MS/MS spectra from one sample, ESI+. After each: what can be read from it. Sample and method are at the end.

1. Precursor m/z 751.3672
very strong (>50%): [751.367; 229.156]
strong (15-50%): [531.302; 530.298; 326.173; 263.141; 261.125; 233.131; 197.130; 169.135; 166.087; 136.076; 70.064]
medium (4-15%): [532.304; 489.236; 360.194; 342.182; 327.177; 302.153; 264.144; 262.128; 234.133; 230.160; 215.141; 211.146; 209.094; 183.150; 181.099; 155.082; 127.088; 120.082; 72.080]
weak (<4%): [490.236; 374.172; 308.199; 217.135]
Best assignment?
Tentatively CC(C)C(NC(=O)C1CCCN1C(=O)C(N)Cc1ccc(O)cc1)C(=O)NC(CCC(=O)O)C(=O)N1CCCC1C(=O)NC(Cc1ccccc1)C(=O)O or a related isomer (C38H50N6O10, [M+H]+). It comes off at 5.3 min.
Possible structures for C38H50N6O10 [M+H]+ (probability): CC(C)C(NC(=O)C1CCCN1C(=O)C(N)Cc1ccc(O)cc1)C(=O)NC(CCC(=O)O)C(=O)N1CCCC1C(=O)NC(Cc1ccccc1)C(=O)O, p=0.51; CC(C)C(NC(=O)C(N)Cc1ccc(O)cc1)C(=O)N1CCCC1C(=O)NC(CCC(=O)O)C(=O)N1CCCC1C(=O)NC(Cc1ccccc1)C(=O)O, p=0.04; not listed, p=0.45
Assigned peaks: m/z 72.080 C4H10N+; m/z 127.088 C6H11N2O+; m/z 136.076 C8H10NO+; m/z 155.082 C7H11N2O2+; m/z 166.087 C9H12NO2+; m/z 169.135 C9H17N2O+; m/z 181.099 C9H13N2O2+; m/z 197.130 C10H17N2O2+; m/z 209.094 C10H13N2O3+; m/z 211.146 C11H19N2O2+; m/z 215.141 C10H19N2O3+; m/z 217.135 C13H17N2O+; m/z 229.156 C11H21N2O3+; m/z 233.131 C13H17N2O2+; m/z 261.125 C14H17N2O3+; m/z 263.141 C14H19N2O3+; m/z 308.199 C16H26N3O3+; m/z 326.173 C15H24N3O5+; m/z 342.182 C19H24N3O3+; m/z 360.194 C19H26N3O4+; m/z 374.172 C19H24N3O5+; m/z 489.236 C24H33N4O7+; m/z 490.236 C28H32N3O5+; m/z 751.367 C38H51N6O10+ (precursor)

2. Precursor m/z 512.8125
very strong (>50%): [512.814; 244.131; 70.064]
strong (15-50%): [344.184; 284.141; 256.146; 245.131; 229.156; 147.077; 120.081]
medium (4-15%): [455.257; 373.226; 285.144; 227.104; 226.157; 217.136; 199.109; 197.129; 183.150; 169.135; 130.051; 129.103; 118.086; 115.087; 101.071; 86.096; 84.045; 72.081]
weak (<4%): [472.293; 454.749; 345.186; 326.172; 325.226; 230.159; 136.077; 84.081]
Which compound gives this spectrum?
Low-mass fragments fit 147.077 C5H11N2O3+, 130.051 C5H8NO3+, 118.086 C5H12NO2+, 72.081 C4H10N+. No formula scored well. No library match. It comes off at 5.4 min.

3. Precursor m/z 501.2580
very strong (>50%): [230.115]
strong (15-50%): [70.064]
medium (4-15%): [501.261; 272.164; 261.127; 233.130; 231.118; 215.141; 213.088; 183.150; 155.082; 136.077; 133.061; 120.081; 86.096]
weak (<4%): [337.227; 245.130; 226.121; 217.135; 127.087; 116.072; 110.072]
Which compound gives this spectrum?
Low-mass fragments fit 136.077 C8H10NO+, 86.096 C5H12N+. No formula scored well. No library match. It comes off at 5.4 min.

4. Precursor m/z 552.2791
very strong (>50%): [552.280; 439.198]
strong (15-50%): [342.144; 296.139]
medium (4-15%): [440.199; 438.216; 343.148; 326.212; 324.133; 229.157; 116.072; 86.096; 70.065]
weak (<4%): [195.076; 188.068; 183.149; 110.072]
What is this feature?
Tentatively CCC(C)C(NC(=O)C1CCCN1C(=O)C(Cc1ccccc1)NC(=O)C1CCCN1C(=O)CN)C(=O)O or a related isomer (C27H39N5O6, [M+Na]+). It comes off at 5.4 min.
Possible structures for C27H39N5O6 [M+Na]+ (probability): CC(C)CC(NC(=O)C1CCCN1C(=O)C(Cc1ccccc1)NC(=O)C1CCCN1C(=O)CN)C(=O)O, p=0.06; CCC(C)C(NC(=O)C1CCCN1C(=O)C(Cc1ccccc1)NC(=O)C1CCCN1C(=O)CN)C(=O)O, p=0.06; CCC(C)C(NC(=O)C1CCCN1C(=O)C(Cc1ccccc1)NC(=O)CNC(=O)C1CCCN1)C(=O)O (in silico), p=0.05; not listed, p=0.83
Assigned peaks: m/z 70.065 C4H8N+; m/z 86.096 C5H12N+; m/z 110.072 C5H8N3+; m/z 116.072 C5H10NO2+; m/z 195.076 C9H11N2O3+; m/z 229.157 C14H22NaO+; m/z 342.144 C16H21N3NaO4+; m/z 552.280 C27H39N5NaO6+ (precursor)

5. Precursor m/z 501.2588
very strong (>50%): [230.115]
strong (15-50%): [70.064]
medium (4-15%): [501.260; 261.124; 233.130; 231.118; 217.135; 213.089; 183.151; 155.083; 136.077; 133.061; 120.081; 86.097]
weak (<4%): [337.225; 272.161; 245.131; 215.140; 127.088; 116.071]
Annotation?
Low-mass fragments fit 136.077 C8H10NO+, 86.097 C5H12N+. No formula scored well. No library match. It comes off at 5.4 min.

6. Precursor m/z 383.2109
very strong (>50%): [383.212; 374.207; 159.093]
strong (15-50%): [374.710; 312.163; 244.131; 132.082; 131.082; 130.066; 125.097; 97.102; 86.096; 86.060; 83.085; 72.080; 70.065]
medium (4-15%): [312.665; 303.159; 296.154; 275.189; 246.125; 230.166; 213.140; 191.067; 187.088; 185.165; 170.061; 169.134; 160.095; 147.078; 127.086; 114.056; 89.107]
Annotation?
Low-mass fragments fit 131.082 C5H11N2O2+, 130.066 C9H8N+, 125.097 C8H13O+, 114.056 C5H8NO2+, 97.102 C7H13+, 89.107 C4H13N2+, 86.096 C5H12N+, 86.060 C4H8NO+, 83.085 C6H11+, 72.080 C4H10N+, 70.065 C4H8N+. No formula scored well. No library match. It comes off at 5.4 min.

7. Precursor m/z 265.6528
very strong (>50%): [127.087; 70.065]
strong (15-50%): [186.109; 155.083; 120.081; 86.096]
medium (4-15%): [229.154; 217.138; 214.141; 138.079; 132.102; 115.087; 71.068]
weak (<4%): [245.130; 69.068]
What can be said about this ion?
No formula scored well. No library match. It comes off at 5.4 min.

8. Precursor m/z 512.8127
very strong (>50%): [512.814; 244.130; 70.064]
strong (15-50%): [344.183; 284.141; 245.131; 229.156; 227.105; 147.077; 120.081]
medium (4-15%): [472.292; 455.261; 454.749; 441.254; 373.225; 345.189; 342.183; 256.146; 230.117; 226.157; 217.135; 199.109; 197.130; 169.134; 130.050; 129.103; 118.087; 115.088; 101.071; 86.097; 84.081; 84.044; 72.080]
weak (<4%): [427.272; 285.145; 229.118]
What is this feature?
Low-mass fragments fit 169.134 C9H17N2O+, 130.050 C5H8NO3+, 129.103 C6H13N2O+, 118.087 C5H12NO2+, 101.071 C4H9N2O+, 86.097 C5H12N+, 84.044 C4H6NO+. No formula scored well. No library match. It comes off at 5.4 min.

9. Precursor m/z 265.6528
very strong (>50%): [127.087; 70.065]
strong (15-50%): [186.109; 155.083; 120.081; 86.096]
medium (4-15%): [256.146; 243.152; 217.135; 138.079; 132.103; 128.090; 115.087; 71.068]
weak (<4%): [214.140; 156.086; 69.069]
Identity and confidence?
No formula scored well. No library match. It comes off at 5.4 min.

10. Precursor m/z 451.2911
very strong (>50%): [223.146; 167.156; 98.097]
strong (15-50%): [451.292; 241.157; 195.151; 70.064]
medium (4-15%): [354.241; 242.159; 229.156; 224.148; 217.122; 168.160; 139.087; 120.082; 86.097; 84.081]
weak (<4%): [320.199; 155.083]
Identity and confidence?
Ion formula probably C23H39N4O5+. It comes off at 5.4 min.
Assigned peaks: m/z 84.081 C5H10N+; m/z 86.097 C5H12N+; m/z 98.097 C6H12N+; m/z 139.087 C7H11N2O+; m/z 167.156 C10H19N2+; m/z 195.151 C11H19N2O+; m/z 217.122 C14H17O2+; m/z 223.146 C12H19N2O2+; m/z 229.156 C11H21N2O3+; m/z 241.157 C12H21N2O3+; m/z 354.241 C18H32N3O4+ (C5H7NO lost); m/z 451.292 C23H39N4O5+ (precursor)

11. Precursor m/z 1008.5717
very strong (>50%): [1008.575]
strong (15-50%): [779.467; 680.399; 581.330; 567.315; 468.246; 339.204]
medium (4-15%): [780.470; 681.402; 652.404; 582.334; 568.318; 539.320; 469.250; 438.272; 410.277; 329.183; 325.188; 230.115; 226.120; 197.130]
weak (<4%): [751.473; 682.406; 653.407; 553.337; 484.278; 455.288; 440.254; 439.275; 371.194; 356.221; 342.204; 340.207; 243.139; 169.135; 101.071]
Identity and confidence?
Tentatively CCC(C)C(NC(=O)C(CCC(=O)O)NC(=O)C(CC(C)C)NC(=O)C(CCC(N)=O)NC(=O)C1CCCN1C(=O)C(N)C(C)C)C(=O)NC(C(=O)N1CCCC1C(=O)NC(CC(N)=O)C(=O)O)C(C)C or a related isomer (C46H77N11O14, [M+H]+). It comes off at 5.5 min.
Possible structures for C46H77N11O14 [M+H]+ (probability): CCC(C)C(NC(=O)C(CCC(=O)O)NC(=O)C(CC(C)C)NC(=O)C(CCC(N)=O)NC(=O)C1CCCN1C(=O)C(N)C(C)C)C(=O)NC(C(=O)N1CCCC1C(=O)NC(CC(N)=O)C(=O)O)C(C)C, p=0.26; not listed, p=0.74
Assigned peaks: m/z 101.071 C4H9N2O+; m/z 169.135 C9H17N2O+; m/z 197.130 C10H17N2O2+; m/z 226.120 C10H16N3O3+; m/z 243.139 C16H19O2+; m/z 1008.575 C46H78N11O14+ (precursor)

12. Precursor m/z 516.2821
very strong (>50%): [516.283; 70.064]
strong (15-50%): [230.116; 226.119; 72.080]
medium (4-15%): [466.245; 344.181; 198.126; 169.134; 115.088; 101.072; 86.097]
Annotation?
Ion formula probably C26H38N5O6+. Another ion of the same compound would help confirm this. It comes off at 5.5 min.
Assigned peaks: m/z 72.080 C4H10N+; m/z 86.097 C5H12N+; m/z 101.072 C4H9N2O+; m/z 115.088 C5H11N2O+; m/z 169.134 C9H17N2O+; m/z 226.119 C10H16N3O3+; m/z 344.181 C15H26N3O6+ (C11H12N2 lost); m/z 466.245 C25H32N5O4+ (CH6O2 lost); m/z 516.283 C26H38N5O6+ (precursor)

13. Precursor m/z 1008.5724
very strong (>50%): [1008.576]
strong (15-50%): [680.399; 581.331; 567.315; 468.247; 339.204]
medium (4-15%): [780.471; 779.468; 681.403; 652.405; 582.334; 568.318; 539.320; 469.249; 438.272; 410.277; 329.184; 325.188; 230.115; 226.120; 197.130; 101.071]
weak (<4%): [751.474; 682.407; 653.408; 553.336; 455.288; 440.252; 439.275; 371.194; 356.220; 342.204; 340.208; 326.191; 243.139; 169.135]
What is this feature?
Tentatively CCC(C)C(NC(=O)C(CCC(=O)O)NC(=O)C(CC(C)C)NC(=O)C(CCC(N)=O)NC(=O)C1CCCN1C(=O)C(N)C(C)C)C(=O)NC(C(=O)N1CCCC1C(=O)NC(CC(N)=O)C(=O)O)C(C)C or a related isomer (C46H77N11O14, [M+H]+). It comes off at 5.5 min.
Possible structures for C46H77N11O14 [M+H]+ (probability): CCC(C)C(NC(=O)C(CCC(=O)O)NC(=O)C(CC(C)C)NC(=O)C(CCC(N)=O)NC(=O)C1CCCN1C(=O)C(N)C(C)C)C(=O)NC(C(=O)N1CCCC1C(=O)NC(CC(N)=O)C(=O)O)C(C)C, p=0.26; not listed, p=0.74
Assigned peaks: m/z 101.071 C4H9N2O+; m/z 169.135 C9H17N2O+; m/z 197.130 C10H17N2O2+; m/z 226.120 C10H16N3O3+; m/z 243.139 C16H19O2+; m/z 1008.576 C46H78N11O14+ (precursor)

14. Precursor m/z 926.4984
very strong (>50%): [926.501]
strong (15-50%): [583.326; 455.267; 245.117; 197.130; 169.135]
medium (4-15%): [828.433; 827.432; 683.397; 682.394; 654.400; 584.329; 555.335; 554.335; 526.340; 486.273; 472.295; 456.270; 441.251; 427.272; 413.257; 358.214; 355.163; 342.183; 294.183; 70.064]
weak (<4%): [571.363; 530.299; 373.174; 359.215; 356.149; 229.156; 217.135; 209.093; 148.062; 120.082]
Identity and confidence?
Ion formula probably C45H68N9O12+. It comes off at 5.5 min.
Possible structures for C45H67N9O12 [M+H]+ (probability): CCC(C)C(NC(=O)C(Cc1ccccc1)NC(=O)C1CCCN1C(=O)C1CCCN1C(=O)C(N)C(C)C)C(=O)NC(CCC(N)=O)C(=O)N1CCCC1C(=O)NC(CCC(=O)O)C(=O)O, p=0.11; CC(C)CC(NC(=O)C(Cc1ccccc1)NC(=O)C1CCCN1C(=O)C1CCCN1C(=O)C(N)C(C)C)C(=O)NC(CCC(N)=O)C(=O)N1CCCC1C(=O)NC(CCC(=O)O)C(=O)O (in silico), p=0.03; not listed, p=0.86
Assigned peaks: m/z 169.135 C9H17N2O+; m/z 197.130 C10H17N2O2+; m/z 209.093 C10H13N2O3+; m/z 217.135 C13H17N2O+; m/z 229.156 C11H21N2O3+; m/z 294.183 C15H24N3O3+; m/z 342.183 C19H24N3O3+; m/z 358.214 C20H28N3O3+; m/z 827.432 C40H59N8O11+ (C5H9NO lost); m/z 926.501 C45H68N9O12+ (precursor)

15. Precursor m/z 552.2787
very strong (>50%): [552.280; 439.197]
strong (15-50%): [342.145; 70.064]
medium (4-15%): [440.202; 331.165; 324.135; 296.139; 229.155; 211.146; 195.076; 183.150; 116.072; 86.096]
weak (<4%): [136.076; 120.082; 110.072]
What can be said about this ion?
Tentatively CCC(C)C(NC(=O)C1CCCN1C(=O)C(Cc1ccccc1)NC(=O)C1CCCN1C(=O)CN)C(=O)O or a related isomer (C27H39N5O6, [M+Na]+). It comes off at 5.5 min.
Possible structures for C27H39N5O6 [M+Na]+ (probability): CC(C)CC(NC(=O)C1CCCN1C(=O)C(Cc1ccccc1)NC(=O)C1CCCN1C(=O)CN)C(=O)O, p=0.06; CCC(C)C(NC(=O)C1CCCN1C(=O)C(Cc1ccccc1)NC(=O)C1CCCN1C(=O)CN)C(=O)O, p=0.06; CCC(C)C(NC(=O)C1CCCN1C(=O)C(Cc1ccccc1)NC(=O)CNC(=O)C1CCCN1)C(=O)O (in silico), p=0.05; not listed, p=0.83
Assigned peaks: m/z 70.064 C4H8N+; m/z 86.096 C5H12N+; m/z 110.072 C5H8N3+; m/z 116.072 C5H10NO2+; m/z 136.076 C8H10NO+; m/z 229.155 C11H21N2O3+; m/z 324.135 C18H18N3O3+; m/z 552.280 C27H39N5NaO6+ (precursor)

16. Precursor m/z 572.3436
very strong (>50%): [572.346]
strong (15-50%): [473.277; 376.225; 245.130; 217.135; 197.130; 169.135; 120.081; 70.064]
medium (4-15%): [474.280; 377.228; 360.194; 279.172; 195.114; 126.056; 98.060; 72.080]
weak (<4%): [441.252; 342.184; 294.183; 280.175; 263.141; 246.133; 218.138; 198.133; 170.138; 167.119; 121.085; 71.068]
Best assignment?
Tentatively CC(C)CC(NC(=O)C(Cc1ccccc1)NC(=O)C1CCCN1C(=O)C1CCCN1C(=O)C(N)C(C)C)C(=O)O or a related isomer (C30H45N5O6, [M+H]+). It comes off at 5.5 min.
Possible structures for C30H45N5O6 [M+H]+ (probability): CC(C)CC(NC(=O)C(Cc1ccccc1)NC(=O)C1CCCN1C(=O)C1CCCN1C(=O)C(N)C(C)C)C(=O)O, p=0.62; not listed, p=0.38
Assigned peaks: m/z 70.064 C4H8N+; m/z 72.080 C4H10N+; m/z 98.060 C5H8NO+; m/z 126.056 C6H8NO2+; m/z 167.119 C9H15N2O+; m/z 169.135 C9H17N2O+; m/z 195.114 C10H15N2O2+; m/z 197.130 C10H17N2O2+; m/z 217.135 C13H17N2O+; m/z 245.130 C14H17N2O2+; m/z 263.141 C14H19N2O3+; m/z 279.172 C15H23N2O3+; m/z 294.183 C15H24N3O3+; m/z 360.194 C19H26N3O4+; m/z 376.225 C20H30N3O4+ (C10H16N2O2 lost); m/z 441.252 C24H33N4O4+ (C6H13NO2 lost); m/z 473.277 C25H37N4O5+ (C5H9NO lost); m/z 572.346 C30H46N5O6+ (precursor)

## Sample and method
Source: Burkholderia
Mass spectrometer: impact
Run details: time: 48 h; strain: Burkholderia thailandensis E264; extract: solid-phase extraction; medium: LB
Project: Burkholderia trimethoprim LB
Repository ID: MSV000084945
